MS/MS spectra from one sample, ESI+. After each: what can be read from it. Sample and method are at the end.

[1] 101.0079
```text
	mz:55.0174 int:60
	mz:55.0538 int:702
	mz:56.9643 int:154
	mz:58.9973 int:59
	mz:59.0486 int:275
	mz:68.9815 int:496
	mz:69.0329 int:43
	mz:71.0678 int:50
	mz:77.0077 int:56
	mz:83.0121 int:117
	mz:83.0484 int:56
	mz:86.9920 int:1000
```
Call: Probably not a sample metabolite as such: magnesium adduct ion, MgC2H5O3+. This scan alone may not settle the call. Observed at 286 s.

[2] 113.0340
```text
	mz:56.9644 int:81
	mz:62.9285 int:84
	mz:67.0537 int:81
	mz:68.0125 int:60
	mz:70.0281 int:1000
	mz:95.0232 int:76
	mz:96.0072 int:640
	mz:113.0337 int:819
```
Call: Tentatively Uracil, O=c1cc[nH]c(=O)[nH]1 (C4H4N2O2, [M+H]+). Likely class: Diazines. Observed at 285 s.
Ranked candidates for C4H4N2O2 [M+H]+: 0.61 Uracil, O=c1cc[nH]c(=O)[nH]1; 0.39 something else
Peaks: 68.0125 C3H2NO+ (CH3NO lost); 70.0281 C3H4NO+ (HNCO lost); 95.0232 C4H3N2O+ (H2O lost); 96.0072 C4H2NO2+ (NH3 lost); 113.0337 C4H5N2O2+ precursor

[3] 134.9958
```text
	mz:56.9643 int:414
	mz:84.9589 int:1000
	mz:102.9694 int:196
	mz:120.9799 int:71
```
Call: Probably not a sample metabolite as such: calcium adduct ion, CaC2H7O4+. Observed at 286 s.

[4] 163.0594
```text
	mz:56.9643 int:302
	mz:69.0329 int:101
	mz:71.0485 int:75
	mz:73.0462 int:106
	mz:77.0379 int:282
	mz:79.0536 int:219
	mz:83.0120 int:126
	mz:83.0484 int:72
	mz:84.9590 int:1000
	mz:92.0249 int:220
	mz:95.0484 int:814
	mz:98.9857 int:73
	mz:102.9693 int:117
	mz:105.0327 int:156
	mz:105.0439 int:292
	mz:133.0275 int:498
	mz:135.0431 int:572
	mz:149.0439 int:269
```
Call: Ion formula probably C6H11O5+. Observed at 287 s.

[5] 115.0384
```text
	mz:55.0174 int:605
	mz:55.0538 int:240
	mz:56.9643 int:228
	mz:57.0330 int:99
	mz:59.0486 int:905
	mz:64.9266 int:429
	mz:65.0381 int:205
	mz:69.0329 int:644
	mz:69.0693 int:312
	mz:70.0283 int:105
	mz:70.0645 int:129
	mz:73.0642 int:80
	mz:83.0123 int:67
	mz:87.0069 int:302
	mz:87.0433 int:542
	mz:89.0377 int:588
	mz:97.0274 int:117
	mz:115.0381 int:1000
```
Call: Losses from the precursor: CO to 87.0433, C2H4 to 87.0069, CH2O2 to 69.0329, C2H4O2 to 55.0174. Low-mass fragments fit 97.0274 C5H5O2+, 87.0433 C4H7O2+, 87.0069 C3H3O3+, 83.0123 C4H3O2+, 70.0283 C3H4NO+, 69.0329 C4H5O+, 65.0381 C5H5+, 59.0486 C3H7O+, 57.0330 C3H5O+, 55.0538 C4H7+, 55.0174 C3H3O+. Formula: undetermined. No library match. Observed at 287 s.

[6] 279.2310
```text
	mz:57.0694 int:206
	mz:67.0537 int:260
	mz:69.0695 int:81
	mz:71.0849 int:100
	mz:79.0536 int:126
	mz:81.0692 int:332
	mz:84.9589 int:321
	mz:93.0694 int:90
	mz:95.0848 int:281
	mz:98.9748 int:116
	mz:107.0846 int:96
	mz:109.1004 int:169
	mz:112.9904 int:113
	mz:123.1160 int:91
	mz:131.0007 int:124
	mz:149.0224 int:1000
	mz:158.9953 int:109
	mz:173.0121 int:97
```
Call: Ion formula probably C18H31O2+. Some main peaks are unassigned, so the spectrum may be mixed. Observed at 284 s.

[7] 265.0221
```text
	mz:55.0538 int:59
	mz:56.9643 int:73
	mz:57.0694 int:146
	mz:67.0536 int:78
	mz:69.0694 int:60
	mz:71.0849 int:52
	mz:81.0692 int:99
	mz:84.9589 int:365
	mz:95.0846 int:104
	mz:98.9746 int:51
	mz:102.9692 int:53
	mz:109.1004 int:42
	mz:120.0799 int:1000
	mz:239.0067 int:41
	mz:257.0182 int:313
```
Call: Probably not a sample metabolite as such: calcium adduct ion, CaC7H13O8+. This scan alone may not settle the call. Observed at 286 s.

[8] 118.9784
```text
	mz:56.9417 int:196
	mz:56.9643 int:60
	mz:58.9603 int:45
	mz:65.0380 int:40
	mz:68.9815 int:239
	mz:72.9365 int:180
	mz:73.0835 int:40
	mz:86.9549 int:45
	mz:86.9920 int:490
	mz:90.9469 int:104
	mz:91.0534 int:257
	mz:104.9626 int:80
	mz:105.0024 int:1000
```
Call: Probably not a sample metabolite as such: iron adduct ion, FeC2H7O2+. This scan alone may not settle the call. Observed at 286 s.

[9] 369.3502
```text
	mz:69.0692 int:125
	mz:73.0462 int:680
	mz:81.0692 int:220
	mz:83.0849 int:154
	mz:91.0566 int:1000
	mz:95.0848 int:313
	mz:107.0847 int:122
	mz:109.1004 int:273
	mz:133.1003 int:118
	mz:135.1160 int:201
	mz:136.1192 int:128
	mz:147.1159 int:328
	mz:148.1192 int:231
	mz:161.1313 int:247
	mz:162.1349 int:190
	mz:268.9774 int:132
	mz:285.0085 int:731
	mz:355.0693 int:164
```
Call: The ion is C27H45+. This scan alone may not settle the call. Some main peaks are unassigned, so the spectrum may be mixed. Observed at 285 s.

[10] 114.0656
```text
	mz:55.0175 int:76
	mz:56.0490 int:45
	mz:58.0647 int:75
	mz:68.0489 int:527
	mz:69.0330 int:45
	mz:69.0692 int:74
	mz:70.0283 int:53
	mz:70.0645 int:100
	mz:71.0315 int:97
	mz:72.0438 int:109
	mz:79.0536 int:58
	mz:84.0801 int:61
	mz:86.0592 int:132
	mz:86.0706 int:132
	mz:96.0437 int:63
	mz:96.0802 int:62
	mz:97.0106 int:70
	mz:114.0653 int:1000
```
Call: Ion C4H8N3O+, likely [M+H]+ of C4H7N3O; structure open. Observed at 285 s.

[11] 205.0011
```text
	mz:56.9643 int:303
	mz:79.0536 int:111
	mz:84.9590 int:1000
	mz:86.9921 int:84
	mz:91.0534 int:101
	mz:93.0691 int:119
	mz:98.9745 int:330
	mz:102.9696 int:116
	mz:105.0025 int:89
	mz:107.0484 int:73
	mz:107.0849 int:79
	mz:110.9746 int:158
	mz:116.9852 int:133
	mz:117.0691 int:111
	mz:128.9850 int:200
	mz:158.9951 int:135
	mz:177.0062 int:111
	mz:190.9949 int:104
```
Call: Probably not a sample metabolite as such: calcium adduct ion, CaC5H9O6+. Observed at 284 s.

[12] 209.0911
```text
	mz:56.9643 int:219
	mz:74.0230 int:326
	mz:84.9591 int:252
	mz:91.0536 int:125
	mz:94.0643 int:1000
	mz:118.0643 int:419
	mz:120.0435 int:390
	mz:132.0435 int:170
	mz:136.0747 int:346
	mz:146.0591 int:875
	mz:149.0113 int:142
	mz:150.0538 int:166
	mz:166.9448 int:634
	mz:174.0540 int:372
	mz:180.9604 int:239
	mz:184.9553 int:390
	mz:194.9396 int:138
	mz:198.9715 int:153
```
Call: Tentatively Kynurenine, Nc1ccccc1C(=O)CC(N)C(=O)O (C10H12N2O3, [M+H]+). Observed at 285 s.
Ranked candidates for C10H12N2O3 [M+H]+: 0.56 Kynurenine, Nc1ccccc1C(=O)CC(N)C(=O)O; 0.44 something else
Peaks: 74.0230 C2H4NO2+; 91.0536 C7H7+; 94.0643 C6H8N+; 118.0643 C8H8N+ (C2H5NO3 lost); 120.0435 C7H6NO+ (C3H7NO2 lost); 132.0435 C8H6NO+ (C2H7NO2 lost); 136.0747 C8H10NO+ (C2H3NO2 lost); 146.0591 C9H8NO+ (CH5NO2 lost); 150.0538 C8H8NO2+ (C2H5NO lost); 174.0540 C10H8NO2+ (H2O + NH3 lost)

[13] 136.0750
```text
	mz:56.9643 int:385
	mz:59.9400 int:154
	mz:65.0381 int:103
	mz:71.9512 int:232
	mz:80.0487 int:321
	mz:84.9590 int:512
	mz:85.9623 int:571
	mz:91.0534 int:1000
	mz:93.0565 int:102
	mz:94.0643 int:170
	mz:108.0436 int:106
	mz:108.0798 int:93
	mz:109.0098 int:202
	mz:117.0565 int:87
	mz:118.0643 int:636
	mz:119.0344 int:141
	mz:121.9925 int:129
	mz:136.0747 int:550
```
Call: The ion is C8H10NO+. This scan alone may not settle the call. Observed at 285 s.

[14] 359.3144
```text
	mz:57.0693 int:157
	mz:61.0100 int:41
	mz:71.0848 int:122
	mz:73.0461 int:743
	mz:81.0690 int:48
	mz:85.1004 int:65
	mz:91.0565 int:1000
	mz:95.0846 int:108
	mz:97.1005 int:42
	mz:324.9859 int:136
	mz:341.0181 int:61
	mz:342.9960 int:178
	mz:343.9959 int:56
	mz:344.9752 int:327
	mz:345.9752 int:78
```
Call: The ion is C21H43O4+. Some main peaks are unassigned, so the spectrum may be mixed. Observed at 284 s.

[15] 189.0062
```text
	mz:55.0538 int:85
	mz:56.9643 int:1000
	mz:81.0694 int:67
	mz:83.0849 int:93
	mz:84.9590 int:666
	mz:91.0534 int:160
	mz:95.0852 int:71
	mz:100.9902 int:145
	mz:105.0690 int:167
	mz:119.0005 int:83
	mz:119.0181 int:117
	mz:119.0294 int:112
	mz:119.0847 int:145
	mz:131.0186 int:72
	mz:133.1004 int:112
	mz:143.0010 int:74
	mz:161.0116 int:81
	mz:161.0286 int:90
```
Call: Losses from the precursor: C5H8O4 to 56.9643. Formula: undetermined. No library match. Observed at 284 s.

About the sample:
Sample origin: Homo sapiens
Acquired on: Orbitrap Fusion Lumos
Run details: method: C18 HSS T3, positive mode; extract: cold ethanol protein precipitation; group: suite 1 material A; material: plasma (NIST RM 8231 suite)
Data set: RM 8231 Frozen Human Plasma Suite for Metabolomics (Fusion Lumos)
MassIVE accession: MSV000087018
